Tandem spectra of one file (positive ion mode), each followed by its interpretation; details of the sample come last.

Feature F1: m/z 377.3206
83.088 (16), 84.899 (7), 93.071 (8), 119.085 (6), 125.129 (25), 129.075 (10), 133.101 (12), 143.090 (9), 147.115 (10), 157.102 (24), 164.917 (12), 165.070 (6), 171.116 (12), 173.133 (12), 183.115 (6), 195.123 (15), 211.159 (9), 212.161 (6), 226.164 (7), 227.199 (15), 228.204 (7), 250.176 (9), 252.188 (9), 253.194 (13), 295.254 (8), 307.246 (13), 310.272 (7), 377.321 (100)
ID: The ion is C28H41+. A better scan would help confirm this. RT 9.2 min.

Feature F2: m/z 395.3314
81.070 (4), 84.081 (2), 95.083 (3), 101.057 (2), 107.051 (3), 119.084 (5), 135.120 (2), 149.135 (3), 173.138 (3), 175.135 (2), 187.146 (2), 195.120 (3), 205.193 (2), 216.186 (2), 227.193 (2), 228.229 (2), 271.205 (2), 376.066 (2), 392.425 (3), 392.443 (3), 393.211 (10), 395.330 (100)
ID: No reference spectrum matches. No formula scored well. Low-mass fragments fit 84.081 C5H10N+, 81.070 C6H9+. RT 9.3 min.

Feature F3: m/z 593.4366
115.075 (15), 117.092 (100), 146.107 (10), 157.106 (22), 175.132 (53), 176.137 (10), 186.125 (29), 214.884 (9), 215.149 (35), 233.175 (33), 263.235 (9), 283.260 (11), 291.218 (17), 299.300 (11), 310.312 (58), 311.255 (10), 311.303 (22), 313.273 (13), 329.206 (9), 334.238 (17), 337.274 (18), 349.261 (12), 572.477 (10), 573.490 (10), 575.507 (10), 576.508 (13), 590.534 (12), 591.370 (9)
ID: Likely the lipid HexCer 24:1;O3 (C30H57NO9, [M+NH4]+). A better scan would help confirm this. (p = 0.71). RT 9.2 min.

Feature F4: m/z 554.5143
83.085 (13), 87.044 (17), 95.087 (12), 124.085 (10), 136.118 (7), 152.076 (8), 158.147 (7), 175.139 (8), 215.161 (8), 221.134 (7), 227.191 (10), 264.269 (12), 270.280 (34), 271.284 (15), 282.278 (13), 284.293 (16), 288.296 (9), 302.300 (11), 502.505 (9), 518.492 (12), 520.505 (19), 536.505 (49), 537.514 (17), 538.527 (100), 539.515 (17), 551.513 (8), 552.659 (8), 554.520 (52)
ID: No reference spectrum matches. No formula scored well. Losses from the precursor: H2O to 536.505. Low-mass fragments fit 87.044 C4H7O2+, 83.085 C6H11+. RT 9.3 min.

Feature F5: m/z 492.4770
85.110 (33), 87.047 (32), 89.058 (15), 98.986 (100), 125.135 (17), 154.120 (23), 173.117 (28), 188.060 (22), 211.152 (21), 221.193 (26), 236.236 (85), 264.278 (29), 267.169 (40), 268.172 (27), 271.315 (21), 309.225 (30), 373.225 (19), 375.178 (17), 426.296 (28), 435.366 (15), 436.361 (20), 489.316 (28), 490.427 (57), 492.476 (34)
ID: The ion is C32H62NO2+. A better scan would help confirm this. Some main peaks are unassigned, so the spectrum may be mixed. RT 9.3 min.

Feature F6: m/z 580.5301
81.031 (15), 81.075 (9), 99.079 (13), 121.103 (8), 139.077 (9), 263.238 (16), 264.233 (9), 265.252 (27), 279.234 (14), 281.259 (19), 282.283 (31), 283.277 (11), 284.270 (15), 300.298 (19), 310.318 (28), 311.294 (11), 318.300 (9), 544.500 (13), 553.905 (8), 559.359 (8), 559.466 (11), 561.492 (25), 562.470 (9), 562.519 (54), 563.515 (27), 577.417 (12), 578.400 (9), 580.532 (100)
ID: Fragment formulas: 562.519 C36H68NO3+, 311.294 C20H39O2+, 265.252 C18H33O+. Tentatively the lipid Cer 36:2;O3 (C36H69NO4, [M+H]+). RT 9.2 min.

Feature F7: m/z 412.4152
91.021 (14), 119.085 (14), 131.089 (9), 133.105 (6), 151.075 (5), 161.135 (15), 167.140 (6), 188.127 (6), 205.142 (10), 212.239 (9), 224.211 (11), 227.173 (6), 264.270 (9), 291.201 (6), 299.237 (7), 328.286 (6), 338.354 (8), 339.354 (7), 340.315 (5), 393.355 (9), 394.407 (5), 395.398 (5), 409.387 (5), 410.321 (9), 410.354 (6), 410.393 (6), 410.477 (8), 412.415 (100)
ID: Tentative composition C26H54NO2+. RT 9.2 min.

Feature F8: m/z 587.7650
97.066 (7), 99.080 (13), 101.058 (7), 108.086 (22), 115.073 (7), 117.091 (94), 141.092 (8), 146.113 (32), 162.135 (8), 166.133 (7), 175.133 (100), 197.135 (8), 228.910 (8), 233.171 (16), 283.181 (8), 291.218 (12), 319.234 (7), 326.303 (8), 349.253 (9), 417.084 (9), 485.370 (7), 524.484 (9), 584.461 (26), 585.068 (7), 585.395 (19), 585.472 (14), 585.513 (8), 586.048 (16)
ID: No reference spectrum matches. No formula scored well. Low-mass fragments fit 117.091 C6H13O2+. RT 9.2 min.

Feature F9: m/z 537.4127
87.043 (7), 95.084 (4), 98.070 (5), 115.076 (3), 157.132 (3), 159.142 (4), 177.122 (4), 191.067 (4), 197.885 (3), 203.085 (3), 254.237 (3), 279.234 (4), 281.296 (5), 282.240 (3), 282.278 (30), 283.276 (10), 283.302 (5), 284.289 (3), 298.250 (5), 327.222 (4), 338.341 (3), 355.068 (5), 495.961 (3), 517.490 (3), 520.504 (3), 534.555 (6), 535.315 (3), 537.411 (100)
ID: Tentative composition C30H58NaO6+. This ion alone may not settle the call. RT 9.3 min.

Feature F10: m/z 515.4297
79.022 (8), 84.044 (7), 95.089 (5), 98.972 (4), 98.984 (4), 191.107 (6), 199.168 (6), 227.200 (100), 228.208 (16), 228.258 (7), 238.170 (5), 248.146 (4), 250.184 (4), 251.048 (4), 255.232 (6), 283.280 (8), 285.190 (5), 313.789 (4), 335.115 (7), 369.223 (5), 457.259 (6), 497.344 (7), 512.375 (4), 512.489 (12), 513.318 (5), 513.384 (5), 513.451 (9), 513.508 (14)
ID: Fragment formulas: 227.200 C14H27O2+, 191.107 C12H15O2+. Tentative composition C30H59O6+. (p = 0.55). RT 9.3 min.
Possible structures for C30H58O6 [M+H]+ (probability): 2-[2-(2-dodecanoyloxyethoxy)ethoxy]ethyl dodecanoate, CCCCCCCCCCCC(=O)OCCOCCOCCOC(=O)CCCCCCCCCCC 0.10 | none of these 0.90

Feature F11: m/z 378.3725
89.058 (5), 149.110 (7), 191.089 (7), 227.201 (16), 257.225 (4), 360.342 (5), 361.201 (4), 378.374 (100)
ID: Tentative composition C25H48NO+. A better scan would help confirm this. RT 9.3 min.

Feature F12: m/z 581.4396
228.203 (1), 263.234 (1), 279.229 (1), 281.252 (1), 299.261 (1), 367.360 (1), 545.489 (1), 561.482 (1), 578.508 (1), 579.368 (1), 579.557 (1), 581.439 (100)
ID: The ion is C32H62NaO7+. This ion alone may not settle the call. RT 9.2 min.

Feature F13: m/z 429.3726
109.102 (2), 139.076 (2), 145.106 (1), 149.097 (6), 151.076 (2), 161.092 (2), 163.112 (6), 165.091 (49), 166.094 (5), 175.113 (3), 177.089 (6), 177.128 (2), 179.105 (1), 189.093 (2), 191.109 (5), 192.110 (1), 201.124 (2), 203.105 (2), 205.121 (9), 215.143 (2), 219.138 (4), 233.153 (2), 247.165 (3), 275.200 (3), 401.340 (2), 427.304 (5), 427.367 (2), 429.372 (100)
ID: The ion is C29H49O2+. A better scan would help confirm this. (p = 0.97). RT 9.1 min.

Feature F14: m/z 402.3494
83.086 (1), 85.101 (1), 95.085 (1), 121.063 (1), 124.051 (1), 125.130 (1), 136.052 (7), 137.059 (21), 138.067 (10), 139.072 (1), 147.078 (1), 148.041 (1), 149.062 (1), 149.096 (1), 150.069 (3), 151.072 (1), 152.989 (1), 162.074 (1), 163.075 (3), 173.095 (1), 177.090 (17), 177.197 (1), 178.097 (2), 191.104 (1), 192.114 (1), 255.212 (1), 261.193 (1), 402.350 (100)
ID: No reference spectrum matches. No formula scored well. Low-mass fragments fit 149.096 C10H13O+, 85.101 C6H13+. RT 9.2 min.

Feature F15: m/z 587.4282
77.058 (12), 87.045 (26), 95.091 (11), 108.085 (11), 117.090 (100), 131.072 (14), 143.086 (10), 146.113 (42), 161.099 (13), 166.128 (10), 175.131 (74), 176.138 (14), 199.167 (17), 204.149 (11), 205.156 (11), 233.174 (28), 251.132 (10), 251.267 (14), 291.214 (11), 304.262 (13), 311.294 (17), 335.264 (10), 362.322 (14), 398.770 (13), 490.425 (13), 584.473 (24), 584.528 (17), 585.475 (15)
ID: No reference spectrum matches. No formula scored well. Low-mass fragments fit 143.086 C11H11+. RT 9.1 min.

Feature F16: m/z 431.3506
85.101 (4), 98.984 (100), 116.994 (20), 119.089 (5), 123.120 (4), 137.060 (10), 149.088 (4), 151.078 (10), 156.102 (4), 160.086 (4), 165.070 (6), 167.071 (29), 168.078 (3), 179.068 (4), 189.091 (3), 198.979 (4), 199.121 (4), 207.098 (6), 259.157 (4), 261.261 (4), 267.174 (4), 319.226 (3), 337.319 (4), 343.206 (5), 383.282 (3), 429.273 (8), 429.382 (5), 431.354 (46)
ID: Tentative composition C28H47O3+. A better scan would help confirm this. Some main peaks are unassigned, so the spectrum may be mixed. RT 9.2 min.

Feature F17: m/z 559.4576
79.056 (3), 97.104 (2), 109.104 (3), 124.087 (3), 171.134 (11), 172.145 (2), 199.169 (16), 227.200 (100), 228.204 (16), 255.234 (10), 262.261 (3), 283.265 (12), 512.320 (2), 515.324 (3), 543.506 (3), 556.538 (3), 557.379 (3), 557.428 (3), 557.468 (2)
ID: Tentative composition C32H63O7+. A better scan would help confirm this. (p = 0.90). RT 9.2 min.
Possible structures for C32H62O7 [M+H]+ (probability): CCCCCCCCCCCC(=O)OCCOCCOCCOCCOC(=O)CCCCCCCCCCC 0.11 | CCOC(=O)C(COCCOCCOCC(CC(C)(C)C)(C(=O)OCC)C(C)(C)C)(CC(C)(C)C)C(C)(C)C 0.03 | none of these 0.86

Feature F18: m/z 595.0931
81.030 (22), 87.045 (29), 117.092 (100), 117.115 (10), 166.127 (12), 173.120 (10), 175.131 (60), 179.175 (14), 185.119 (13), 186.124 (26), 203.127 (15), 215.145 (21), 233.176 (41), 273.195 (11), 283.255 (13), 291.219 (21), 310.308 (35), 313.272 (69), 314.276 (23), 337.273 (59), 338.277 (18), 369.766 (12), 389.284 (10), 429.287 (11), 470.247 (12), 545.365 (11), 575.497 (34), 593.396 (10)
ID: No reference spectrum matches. No formula scored well. Low-mass fragments fit 117.092 C6H13O2+. RT 9.1 min.

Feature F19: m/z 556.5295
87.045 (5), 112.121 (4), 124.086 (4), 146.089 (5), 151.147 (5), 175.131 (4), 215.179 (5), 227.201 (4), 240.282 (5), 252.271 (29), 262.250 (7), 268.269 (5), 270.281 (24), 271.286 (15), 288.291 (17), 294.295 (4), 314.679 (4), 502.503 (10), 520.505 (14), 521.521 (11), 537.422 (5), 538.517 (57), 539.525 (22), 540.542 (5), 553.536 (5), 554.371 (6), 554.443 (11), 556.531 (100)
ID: The ion is C34H70NO4+. RT 9.3 min.

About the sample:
Species: Homo sapiens
Mass spectrometer: maXis impact HD
Study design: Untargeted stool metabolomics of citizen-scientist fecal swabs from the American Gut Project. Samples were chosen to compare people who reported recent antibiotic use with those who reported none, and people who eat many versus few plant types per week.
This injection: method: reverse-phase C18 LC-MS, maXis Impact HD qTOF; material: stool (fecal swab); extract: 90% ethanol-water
Title: American Gut Phase 1 - Metabolomics
